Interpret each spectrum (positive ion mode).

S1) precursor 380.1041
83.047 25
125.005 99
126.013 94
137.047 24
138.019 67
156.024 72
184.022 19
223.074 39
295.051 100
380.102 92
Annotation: No formula scored well. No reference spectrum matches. RT = 2.8 min

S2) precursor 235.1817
86.097 100 C5H12N+ (C9H11NO lost)
105.034 16 C7H5O+ (C7H18N2 lost)
125.005 11
126.012 34
139.076 6
149.061 11
150.013 7
157.087 7
166.008 9
235.182 94 C14H23N2O+ precursor
Annotation: Ion C14H23N2O+, likely [M+H]+ of C14H22N2O; structure open. (p = 0.86). RT = 2.8 min.
Possible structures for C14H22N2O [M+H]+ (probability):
- N-(2-phenylethyl)-2-(propylamino)propanamide, CCCNC(C)C(=O)NCCc1ccccc1 0.11
- other 0.89

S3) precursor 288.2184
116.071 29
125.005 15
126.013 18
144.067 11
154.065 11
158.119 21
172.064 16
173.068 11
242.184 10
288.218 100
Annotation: Ion formula probably C15H30NO4+. RT = 2.8 min

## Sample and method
Organism: Homo sapiens
MS platform: maXis
Study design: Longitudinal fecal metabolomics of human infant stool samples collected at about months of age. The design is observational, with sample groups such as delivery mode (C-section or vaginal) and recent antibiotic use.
Sample metadata: treatment: antibiotic use within <1 week; extract: 90% EtOH; material: stool; clinical group: vaginal birth
Dataset: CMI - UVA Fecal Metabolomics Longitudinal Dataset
